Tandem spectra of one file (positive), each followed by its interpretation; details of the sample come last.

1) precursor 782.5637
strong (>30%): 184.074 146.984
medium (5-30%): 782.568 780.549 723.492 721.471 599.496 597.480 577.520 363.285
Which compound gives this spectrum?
Probably PC 34:1, C42H82NO8P, as [M+Na]+. (p = 0.84). tR 8.8 min.
Peaks:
  146.984 C4H4O4P+
  723.492 C39H73NaO8P+ loss of C3H9N
  782.568 C42H82NNaO8P+ precursor

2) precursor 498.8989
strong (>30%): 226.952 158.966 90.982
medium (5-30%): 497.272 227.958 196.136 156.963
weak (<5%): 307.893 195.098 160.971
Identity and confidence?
Reads as inorganic or metal-containing ion. (p = 0.80). tR 13.3 min.

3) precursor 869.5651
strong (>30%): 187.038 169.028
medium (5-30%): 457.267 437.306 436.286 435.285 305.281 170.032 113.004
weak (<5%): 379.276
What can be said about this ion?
Ion formula probably C46H82N2O11P+. This ion alone may not settle the call. (p = 0.61). tR 8.4 min.
Peaks:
  187.038 C4H12O6P+
  305.281 C16H37N2O3+
  435.285 C24H39N2O5+
  436.286 C28H38NO3+
  437.306 C29H41O3+

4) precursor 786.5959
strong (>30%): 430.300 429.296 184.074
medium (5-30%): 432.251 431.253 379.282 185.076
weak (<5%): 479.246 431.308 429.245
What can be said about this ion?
Composition C44H85NO8P+; not identified further. tR 8.3 min.

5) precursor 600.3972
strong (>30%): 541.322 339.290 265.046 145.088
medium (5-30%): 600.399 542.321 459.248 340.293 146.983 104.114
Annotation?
Ion formula probably C30H60NNaO7P+. (p = 0.56). tR 8.1 min.
Peaks:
  145.088 C10H11N+•
  265.046 C7H15NaO7P+
  339.290 C21H39O3+
  459.248 C21H41NaO7P+
  542.321 C26H50NNaO7P+ loss of C4H10
  600.399 C30H60NNaO7P+ precursor

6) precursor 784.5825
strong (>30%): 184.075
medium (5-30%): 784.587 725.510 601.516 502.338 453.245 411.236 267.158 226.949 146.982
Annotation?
Ion formula probably C44H83NO8P+. tR 13.1 min.

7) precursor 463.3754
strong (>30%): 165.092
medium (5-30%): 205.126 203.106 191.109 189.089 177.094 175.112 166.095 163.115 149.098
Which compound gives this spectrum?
C29H51O4+; most likely C29H50O4 as [M+H]+. No structure assigned. (p = 0.78). tR 8.6 min.
Peaks:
  165.092 C10H13O2+
  175.112 C12H15O+
  203.106 C13H15O2+

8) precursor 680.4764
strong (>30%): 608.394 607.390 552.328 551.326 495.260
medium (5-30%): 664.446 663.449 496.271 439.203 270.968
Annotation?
Ion formula probably C42H67NO4P+. A better scan would help confirm this. tR 11.9 min.

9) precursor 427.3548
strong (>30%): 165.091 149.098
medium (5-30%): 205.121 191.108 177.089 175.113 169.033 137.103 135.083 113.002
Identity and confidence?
C29H47O2+; most likely C29H46O2 as [M+H]+. No structure assigned. (p = 0.76). tR 8.5 min.
Structure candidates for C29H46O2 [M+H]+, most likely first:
  CC(C)=CCCC(C)=CCCC(C)CCCC1(C)CCc2c(C)c(O)c(C)c(C)c2O1, p=0.06
  CC(C)=CCCC(C)CCCC(C)=CCCC1(C)CCc2c(C)c(O)c(C)c(C)c2O1 (in silico), p=0.04
  other, p=0.90
Peaks:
  165.091 C10H13O2+
  175.113 C12H15O+
  191.108 C12H15O2+

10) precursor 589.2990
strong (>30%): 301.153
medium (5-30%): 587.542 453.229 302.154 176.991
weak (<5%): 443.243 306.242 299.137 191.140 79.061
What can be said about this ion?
C33H41N4O6+; most likely C33H40N4O6 as [M+H]+. No structure assigned. Class: Tetrapyrroles and derivatives. A better scan would help confirm this. (p = 0.76). tR 9.6 min.
Structure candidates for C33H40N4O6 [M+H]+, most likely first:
  CCC1=C(C)C(=Cc2[nH]c(Cc3[nH]c(C=C4NC(=O)C(C)=C4CC)c(C)c3CCC(=O)O)c(CCC(=O)O)c2C)NC1=O, p=0.27
  CCC1=C(C)C(=O)N=C1Cc1[nH]c(Cc2[nH]c(CC3=NC(=O)C(C)=C3CC)c(C)c2CCC(=O)O)c(CCC(=O)O)c1C, p=0.07
  CCC1=C(C)C(=Cc2[nH]c(Cc3[nH]c(C=C4NC(=O)C(CC)=C4C)c(C)c3CCC(=O)O)c(CCC(=O)O)c2C)NC1=O, p=0.03
  other, p=0.63
Peaks:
  301.153 C14H23NO6+•

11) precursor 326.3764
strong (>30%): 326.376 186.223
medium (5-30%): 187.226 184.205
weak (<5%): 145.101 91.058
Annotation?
Ranked ion formulas (unconfirmed): C22H48N+ (score 0.70, explains 41%). Under C22H48N+: peaks explained: 186.223 C12H28N+, 184.205 C12H26N+. tR 8.2 min.

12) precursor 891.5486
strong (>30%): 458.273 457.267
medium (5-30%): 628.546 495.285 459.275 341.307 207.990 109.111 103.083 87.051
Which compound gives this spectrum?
Ion formula probably C44H86NaO12P2+. This ion alone may not settle the call. (p = 0.68). tR 8.5 min.

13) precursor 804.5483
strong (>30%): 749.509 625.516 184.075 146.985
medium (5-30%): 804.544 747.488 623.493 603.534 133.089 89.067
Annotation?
C46H79NO8P+; most likely C46H78NO8P as [M+H]+. No structure assigned. A better scan would help confirm this. (p = 0.90). tR 8.9 min.
Peaks:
  146.985 C4H4O4P+
  184.075 C12H10NO+
  603.534 C39H71O4+
  749.509 C43H74O8P+ loss of C3H5N

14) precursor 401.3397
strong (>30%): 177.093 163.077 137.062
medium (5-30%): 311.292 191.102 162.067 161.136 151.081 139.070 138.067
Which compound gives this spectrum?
Ion formula probably C27H45O2+. A better scan would help confirm this. Much of the strong signal is not assigned to this ion. tR 8.7 min.

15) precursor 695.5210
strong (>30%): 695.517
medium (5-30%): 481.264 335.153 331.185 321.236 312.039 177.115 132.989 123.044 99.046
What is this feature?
Small ions: 123.044 C7H7O2+. tR 10.1 min.

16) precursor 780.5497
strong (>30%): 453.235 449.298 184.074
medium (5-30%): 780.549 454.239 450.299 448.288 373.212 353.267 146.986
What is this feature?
Ion formula probably C44H79NO8P+. tR 8.2 min.

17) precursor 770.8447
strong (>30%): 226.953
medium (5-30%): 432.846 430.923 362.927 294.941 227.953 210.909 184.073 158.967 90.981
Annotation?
Reads as salt cluster ion (C11H7O18F6Na10+). (p = 0.90). tR 13.3 min.

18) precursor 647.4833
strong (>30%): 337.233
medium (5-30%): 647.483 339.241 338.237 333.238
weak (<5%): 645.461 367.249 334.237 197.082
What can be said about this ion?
Ion formula probably C37H68NaO7+. This ion alone may not settle the call. tR 8.8 min.

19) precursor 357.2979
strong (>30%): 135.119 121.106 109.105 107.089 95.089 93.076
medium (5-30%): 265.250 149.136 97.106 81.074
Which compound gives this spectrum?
Composition C21H41O4+; not identified further. Much of the strong signal is not assigned to this ion. tR 8.4 min.

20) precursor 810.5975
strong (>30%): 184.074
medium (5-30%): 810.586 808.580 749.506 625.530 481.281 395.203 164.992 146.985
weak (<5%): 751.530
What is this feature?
C46H85NO8P+; most likely C46H84NO8P as [M+H]+. No structure assigned. Class: Glycerophospholipids. (p = 0.96). tR 13.1 min.
Peaks:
  146.985 C4H4O4P+
  184.074 C5H15NO4P+
  625.530 C38H74O4P+
  751.530 C43H76O8P+ loss of C3H9N

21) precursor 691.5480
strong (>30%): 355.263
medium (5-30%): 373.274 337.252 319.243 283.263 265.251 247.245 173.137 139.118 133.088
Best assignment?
Ion formula probably C42H75O7+. (p = 0.80). tR 9.3 min.
Peaks:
  283.263 C18H35O2+
  319.243 C24H31+
  337.252 C24H33O+
  355.263 C24H35O2+
  373.274 C24H37O3+

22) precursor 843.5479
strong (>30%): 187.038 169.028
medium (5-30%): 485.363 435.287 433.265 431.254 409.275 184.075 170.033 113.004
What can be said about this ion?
Ion formula probably C44H80N2O11P+. This ion alone may not settle the call. (p = 0.54). tR 8.3 min.
Peaks:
  184.075 C12H10NO+
  187.038 C4H12O6P+
  409.275 C27H37O3+
  485.363 C31H49O4+

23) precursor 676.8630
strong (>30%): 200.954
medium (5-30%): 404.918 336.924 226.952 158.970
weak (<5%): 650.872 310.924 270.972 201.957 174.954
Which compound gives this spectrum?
Reads as inorganic or metal-containing ion. (p = 0.80). tR 13.3 min.

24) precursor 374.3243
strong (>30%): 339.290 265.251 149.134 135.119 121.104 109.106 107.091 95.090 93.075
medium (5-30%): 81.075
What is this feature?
Composition C21H44NO4+; not identified further. This ion alone may not settle the call. Much of the strong signal is not assigned to this ion. tR 8.4 min.

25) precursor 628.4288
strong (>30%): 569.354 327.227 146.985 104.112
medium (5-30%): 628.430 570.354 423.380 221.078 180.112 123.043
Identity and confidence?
Composition C32H64NNaO7P+; not identified further. tR 8.9 min.

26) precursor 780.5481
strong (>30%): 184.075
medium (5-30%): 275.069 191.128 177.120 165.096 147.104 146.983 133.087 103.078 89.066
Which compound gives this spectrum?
C44H79NO8P+; most likely C44H78NO8P as [M+H]+. No structure assigned. Class: Glycerophospholipids. (p = 0.87). tR 9.1 min.
Peaks:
  147.104 C10H13N+•
  184.075 C12H10NO+
  191.128 C9H19O4+
  275.069 C11H16O6P+

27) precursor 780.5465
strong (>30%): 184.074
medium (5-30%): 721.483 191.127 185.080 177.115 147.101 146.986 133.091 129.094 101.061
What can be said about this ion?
Ion formula probably C44H79NO8P+. (p = 0.66). tR 9.2 min.
Peaks:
  101.061 C5H9O2+
  147.101 C7H15O3+
  184.074 C5H15NO4P+
  191.127 C9H19O4+
  721.483 C41H70O8P+ loss of C3H9N

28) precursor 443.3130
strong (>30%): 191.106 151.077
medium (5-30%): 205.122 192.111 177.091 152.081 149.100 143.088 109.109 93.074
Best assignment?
Ion formula probably C28H43O4+. A better scan would help confirm this. Much of the strong signal is not assigned to this ion. tR 8.1 min.

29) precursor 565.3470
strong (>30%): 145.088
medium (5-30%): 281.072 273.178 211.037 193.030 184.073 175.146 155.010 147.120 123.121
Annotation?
Ion formula probably C28H54O9P+. Much of the strong signal is not assigned to this ion. tR 8.5 min.

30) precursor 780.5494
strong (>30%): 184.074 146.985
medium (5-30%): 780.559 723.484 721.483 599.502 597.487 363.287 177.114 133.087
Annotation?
C44H79NO8P+; most likely C44H78NO8P as [M+H]+. No structure assigned. (p = 0.82). tR 8.8 min.
Peaks:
  146.985 C4H4O4P+
  184.074 C5H15NO4P+
  599.502 C39H67O4+
  721.483 C41H70O8P+ loss of C3H9N
  723.484 C40H70NO8P+•
  780.559 C44H79NO8P+ precursor

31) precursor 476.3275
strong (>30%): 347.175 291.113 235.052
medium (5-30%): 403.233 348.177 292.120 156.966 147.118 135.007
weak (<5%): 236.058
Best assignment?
Ion formula probably C28H47NO3P+. A better scan would help confirm this. tR 9.7 min.

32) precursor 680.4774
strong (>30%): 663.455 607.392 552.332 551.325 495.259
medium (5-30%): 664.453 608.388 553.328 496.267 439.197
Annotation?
Ion formula probably C42H67NO4P+. A better scan would help confirm this. tR 12.0 min.

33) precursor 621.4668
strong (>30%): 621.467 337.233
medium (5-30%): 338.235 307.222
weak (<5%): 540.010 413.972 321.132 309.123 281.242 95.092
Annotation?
Ion formula probably C35H66NaO7+. A better scan would help confirm this. tR 8.5 min.

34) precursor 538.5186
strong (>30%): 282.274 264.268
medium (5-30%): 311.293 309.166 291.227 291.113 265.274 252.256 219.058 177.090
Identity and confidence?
Tentatively the lipid Cer 34:1;O2 (C34H67NO3, [M+H]+). (p = 0.58). tR 12.0 min.
Peaks:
  264.268 C18H34N+

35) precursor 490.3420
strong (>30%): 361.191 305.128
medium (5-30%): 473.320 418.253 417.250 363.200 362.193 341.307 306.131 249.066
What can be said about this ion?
Ion formula probably C29H49NO3P+. A better scan would help confirm this. tR 9.6 min.

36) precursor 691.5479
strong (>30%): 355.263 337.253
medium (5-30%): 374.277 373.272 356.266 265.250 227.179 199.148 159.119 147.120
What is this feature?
Ion formula probably C42H75O7+. A better scan would help confirm this. (p = 0.78). tR 9.5 min.
Peaks:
  199.148 C15H19+
  337.253 C24H33O+
  355.263 C24H35O2+

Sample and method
Species: Mus musculus
Acquired on: maXis 4G
Run details: extract: methanol-water (7:3); material: caecum; treatment: glycocholic acid gavage
Project: Bile acids gavage experiment
